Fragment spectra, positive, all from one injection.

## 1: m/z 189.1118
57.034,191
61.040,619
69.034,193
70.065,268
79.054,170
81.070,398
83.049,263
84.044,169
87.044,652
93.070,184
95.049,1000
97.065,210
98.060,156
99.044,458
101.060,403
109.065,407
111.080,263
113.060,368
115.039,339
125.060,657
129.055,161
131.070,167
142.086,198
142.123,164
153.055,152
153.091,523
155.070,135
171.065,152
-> Losses from the precursor: 2 H2O to 153.091. Fragments with one fitting formula: 115.039 C5H7O3+, 87.044 C4H7O2+, 81.070 C6H9+, 70.065 C4H8N+, 57.034 C3H5O+. Commonly read as 70.065 (proline immonium), though other structures fit. Formula: undetermined. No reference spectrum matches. Observed at 0.5 min.

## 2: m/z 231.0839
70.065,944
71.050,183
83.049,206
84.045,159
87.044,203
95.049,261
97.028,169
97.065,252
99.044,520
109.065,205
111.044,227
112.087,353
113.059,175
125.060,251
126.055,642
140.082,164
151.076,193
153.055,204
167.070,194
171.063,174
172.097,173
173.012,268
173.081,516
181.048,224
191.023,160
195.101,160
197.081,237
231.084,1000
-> Losses from the precursor: C2H4O2 to 171.063. Fragments with one fitting formula: 87.044 C4H7O2+, 84.045 C4H6NO+, 70.065 C4H8N+. Commonly read as 84.045 (glutamate or glutamine fragment), 70.065 (proline immonium), though other structures fit. Formula: undetermined. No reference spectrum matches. Observed at 0.5 min.

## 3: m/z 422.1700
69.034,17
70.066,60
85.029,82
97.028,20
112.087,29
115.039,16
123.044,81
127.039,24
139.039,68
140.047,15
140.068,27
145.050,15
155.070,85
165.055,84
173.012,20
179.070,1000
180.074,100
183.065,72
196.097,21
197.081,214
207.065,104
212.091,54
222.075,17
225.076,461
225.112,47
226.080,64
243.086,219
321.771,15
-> Fragments with one fitting formula: 85.029 C4H5O2+, 70.066 C4H8N+. Formula candidates: C23H24N3O5+, score 0.33. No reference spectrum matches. Observed at 0.5 min.

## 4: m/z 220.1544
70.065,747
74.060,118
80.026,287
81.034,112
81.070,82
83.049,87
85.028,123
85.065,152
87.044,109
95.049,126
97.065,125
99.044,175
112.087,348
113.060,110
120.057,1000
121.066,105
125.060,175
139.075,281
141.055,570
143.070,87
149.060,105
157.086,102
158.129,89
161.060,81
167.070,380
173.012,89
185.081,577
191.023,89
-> Fragments with one fitting formula: 87.044 C4H7O2+, 74.060 C3H8NO+, 70.065 C4H8N+. Commonly read as 70.065 (proline immonium), though other structures fit. Formula: undetermined. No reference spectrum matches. Observed at 0.5 min.

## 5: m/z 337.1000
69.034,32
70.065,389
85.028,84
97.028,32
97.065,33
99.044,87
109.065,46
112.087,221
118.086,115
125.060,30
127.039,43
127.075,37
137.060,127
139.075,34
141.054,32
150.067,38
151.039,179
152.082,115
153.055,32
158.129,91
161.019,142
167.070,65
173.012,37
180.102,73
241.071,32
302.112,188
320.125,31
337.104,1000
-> Fragments with one fitting formula: 118.086 C5H12NO2+, 85.028 C4H5O2+, 70.065 C4H8N+. Commonly read as 70.065 (proline immonium), though other structures fit. Formula: undetermined. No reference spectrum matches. Observed at 0.5 min.

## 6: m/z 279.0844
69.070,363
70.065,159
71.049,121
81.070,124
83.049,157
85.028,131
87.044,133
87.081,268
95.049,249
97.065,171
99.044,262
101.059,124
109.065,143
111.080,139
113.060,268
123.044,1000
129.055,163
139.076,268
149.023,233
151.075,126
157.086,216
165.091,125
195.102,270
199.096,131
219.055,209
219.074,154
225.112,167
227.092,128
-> Fragments with one fitting formula: 87.044 C4H7O2+, 85.028 C4H5O2+, 81.070 C6H9+, 70.065 C4H8N+, 69.070 C5H9+. Commonly read as 70.065 (proline immonium), though other structures fit. Formula: undetermined. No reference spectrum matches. Observed at 0.5 min.

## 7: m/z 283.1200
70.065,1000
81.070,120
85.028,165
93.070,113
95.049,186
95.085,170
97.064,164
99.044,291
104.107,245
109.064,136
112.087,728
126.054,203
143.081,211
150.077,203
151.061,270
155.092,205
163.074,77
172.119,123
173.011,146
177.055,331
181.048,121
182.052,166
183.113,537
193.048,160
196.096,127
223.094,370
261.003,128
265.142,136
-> Fragments with one fitting formula: 143.081 C6H11N2O2+, 104.107 C5H14NO+, 93.070 C7H9+, 85.028 C4H5O2+, 81.070 C6H9+, 70.065 C4H8N+. Commonly read as 104.107 (choline), 70.065 (proline immonium), though other structures fit. Formula: undetermined. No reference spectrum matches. Observed at 0.5 min.

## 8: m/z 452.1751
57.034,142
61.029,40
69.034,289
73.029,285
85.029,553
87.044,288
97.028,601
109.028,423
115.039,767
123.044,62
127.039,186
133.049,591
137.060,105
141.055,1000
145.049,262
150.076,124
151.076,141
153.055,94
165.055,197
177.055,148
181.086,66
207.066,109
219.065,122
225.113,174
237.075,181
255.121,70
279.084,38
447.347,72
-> Tentatively COc1cc(OC2OC(COC3OCC(O)(CO)C3O)C(O)C(O)C2O)ccc1O or a related isomer (C18H26O12, [M+NH4]+). Confidence 0.52. Observed at 0.5 min.
Ranked candidates for C18H26O12 [M+NH4]+: COc1cc(OC2OC(COC3OCC(O)(CO)C3O)C(O)C(O)C2O)ccc1O (32%); COc1cc(OC2OC(CO)C(O)C(O)C2OC2OCC(O)(CO)C2O)ccc1O (5%); none of these (63%)

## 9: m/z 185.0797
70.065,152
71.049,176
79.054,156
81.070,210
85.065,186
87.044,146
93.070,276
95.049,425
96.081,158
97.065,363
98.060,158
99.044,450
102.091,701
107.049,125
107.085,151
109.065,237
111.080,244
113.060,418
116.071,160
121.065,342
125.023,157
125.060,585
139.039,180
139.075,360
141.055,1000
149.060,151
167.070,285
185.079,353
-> Losses from the precursor: H2O to 167.070, CH2O2 to 139.075, C2H4O2 to 125.060, CH2O2 + H2O to 121.065. Fragments with one fitting formula: 116.071 C5H10NO2+, 107.085 C8H11+, 93.070 C7H9+, 87.044 C4H7O2+, 81.070 C6H9+, 79.054 C6H7+. Formula: undetermined. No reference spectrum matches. Observed at 0.5 min.

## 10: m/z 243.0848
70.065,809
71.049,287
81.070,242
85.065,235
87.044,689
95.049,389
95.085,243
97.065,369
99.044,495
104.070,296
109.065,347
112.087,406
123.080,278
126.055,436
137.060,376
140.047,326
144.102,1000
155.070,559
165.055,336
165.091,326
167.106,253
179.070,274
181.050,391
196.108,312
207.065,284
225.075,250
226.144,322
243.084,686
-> Losses from the precursor: H2O to 225.075, 2 H2O to 207.065. Fragments with one fitting formula: 104.070 C4H10NO2+, 95.085 C7H11+, 87.044 C4H7O2+, 81.070 C6H9+, 70.065 C4H8N+. Commonly read as 70.065 (proline immonium), though other structures fit. Formula: undetermined. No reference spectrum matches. Observed at 0.5 min.

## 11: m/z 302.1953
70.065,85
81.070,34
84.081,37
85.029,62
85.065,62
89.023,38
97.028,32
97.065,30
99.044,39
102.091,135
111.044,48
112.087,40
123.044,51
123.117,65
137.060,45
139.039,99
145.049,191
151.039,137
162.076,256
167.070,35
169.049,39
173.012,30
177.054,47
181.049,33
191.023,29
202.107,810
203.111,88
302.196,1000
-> Best ion formula, uncertain: C15H28NO5+. Confidence 0.56. Observed at 0.5 min.
Ranked candidates for C15H27NO5 [M+H]+: CC1(C)CC(O)CC(C)(C)N1CCOC(=O)CCC(=O)O (22%); CC1(C)CC(O)CC(C)(C)N1CCOC(=O)CCOC=O (8%); none of these (70%)

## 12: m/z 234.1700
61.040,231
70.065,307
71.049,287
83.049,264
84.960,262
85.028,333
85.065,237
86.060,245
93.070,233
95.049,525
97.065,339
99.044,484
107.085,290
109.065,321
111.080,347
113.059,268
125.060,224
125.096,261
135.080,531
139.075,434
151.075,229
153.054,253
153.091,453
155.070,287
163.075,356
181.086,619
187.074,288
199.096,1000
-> Best ion formula, uncertain: C11H24NO4+. This scan alone may not settle the call. Confidence 0.77. Observed at 0.5 min.

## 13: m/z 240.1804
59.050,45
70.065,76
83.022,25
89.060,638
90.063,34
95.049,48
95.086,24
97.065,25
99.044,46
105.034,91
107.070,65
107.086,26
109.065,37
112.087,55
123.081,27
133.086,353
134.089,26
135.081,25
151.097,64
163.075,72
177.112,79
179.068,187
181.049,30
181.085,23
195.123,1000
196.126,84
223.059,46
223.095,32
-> Losses from the precursor: C2H7N to 195.123. [M+NH4]+ of C10H22O5, probably 3,6,9,12-Tetraoxatetradecan-1-ol, CCOCCOCCOCCOCCO. Confidence 0.70. Observed at 0.5 min.
Ranked candidates for C10H22O5 [M+NH4]+: 3,6,9,12-Tetraoxatetradecan-1-ol, CCOCCOCCOCCOCCO (70%); none of these (30%)

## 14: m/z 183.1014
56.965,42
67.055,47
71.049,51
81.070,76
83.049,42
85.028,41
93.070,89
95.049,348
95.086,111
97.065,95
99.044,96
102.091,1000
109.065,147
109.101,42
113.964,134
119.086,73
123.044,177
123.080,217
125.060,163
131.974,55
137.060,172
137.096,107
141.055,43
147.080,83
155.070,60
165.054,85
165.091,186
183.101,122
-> Losses from the precursor: H2O to 165.091, CH2O2 to 137.096, C2H6O to 137.060. Likely formula C10H14O3 ([M+H]+, ion C10H15O3+). Confidence 0.86. Observed at 0.5 min.

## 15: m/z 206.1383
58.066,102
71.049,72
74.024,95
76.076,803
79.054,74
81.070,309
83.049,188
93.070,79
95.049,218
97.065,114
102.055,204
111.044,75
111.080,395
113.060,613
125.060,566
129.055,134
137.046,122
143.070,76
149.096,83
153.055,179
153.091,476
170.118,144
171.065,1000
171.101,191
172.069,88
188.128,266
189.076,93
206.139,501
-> Losses from the precursor: H2O to 188.128, H2O + NH3 to 171.101, 2 H2O to 170.118. The ion is C9H20NO4+. Confidence 1.00. Observed at 0.5 min.

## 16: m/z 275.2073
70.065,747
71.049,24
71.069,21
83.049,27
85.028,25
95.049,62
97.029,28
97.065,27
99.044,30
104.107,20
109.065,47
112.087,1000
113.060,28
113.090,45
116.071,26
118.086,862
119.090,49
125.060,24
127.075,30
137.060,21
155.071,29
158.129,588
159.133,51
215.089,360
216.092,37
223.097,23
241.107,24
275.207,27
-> Fragments with one fitting formula: 118.086 C5H12NO2+, 70.065 C4H8N+. Commonly read as 70.065 (proline immonium), though other structures fit. Formula candidates: C12H27N4O3+, score 0.12. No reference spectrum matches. Observed at 0.5 min.

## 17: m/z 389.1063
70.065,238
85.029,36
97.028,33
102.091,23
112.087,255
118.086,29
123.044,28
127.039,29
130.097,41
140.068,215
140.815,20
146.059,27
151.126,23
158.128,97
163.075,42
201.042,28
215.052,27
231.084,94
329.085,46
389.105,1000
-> Losses from the precursor: C2H4O2 to 329.085. Fragments with one fitting formula: 158.128 C7H16N3O+, 118.086 C5H12NO2+, 85.029 C4H5O2+, 70.065 C4H8N+. Commonly read as 70.065 (proline immonium), though other structures fit. Formula candidates: C21H17N4O2S+, score 0.18. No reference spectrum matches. Observed at 0.5 min.

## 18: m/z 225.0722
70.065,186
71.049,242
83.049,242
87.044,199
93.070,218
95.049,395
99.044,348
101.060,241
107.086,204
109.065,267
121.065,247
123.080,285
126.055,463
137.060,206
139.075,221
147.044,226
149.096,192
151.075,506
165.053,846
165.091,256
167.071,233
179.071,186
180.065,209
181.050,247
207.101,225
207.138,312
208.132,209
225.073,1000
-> Fragments with one fitting formula: 93.070 C7H9+, 87.044 C4H7O2+. Formula: undetermined. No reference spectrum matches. Observed at 0.5 min.

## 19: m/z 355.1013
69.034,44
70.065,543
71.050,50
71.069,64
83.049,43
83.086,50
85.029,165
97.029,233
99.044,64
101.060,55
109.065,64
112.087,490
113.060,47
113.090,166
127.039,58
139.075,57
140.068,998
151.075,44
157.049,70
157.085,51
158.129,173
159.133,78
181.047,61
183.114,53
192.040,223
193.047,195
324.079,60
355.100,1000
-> Losses from the precursor: C6H10O5 to 193.047. Fragments with one fitting formula: 85.029 C4H5O2+, 70.065 C4H8N+. Commonly read as 70.065 (proline immonium), though other structures fit. Formula candidates: C10H20N4O8P+, score 0.09. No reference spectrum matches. Observed at 0.5 min.

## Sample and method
Organism: Homo sapiens
Mass spectrometer: Q Exactive
Sample metadata: extract: ethanol-water (9:1); method: C18 reverse phase, positive ESI, Q Exactive; time: day 2; material: oral cavity swab
Tags: SEED, untargeted metabolomics, fecal
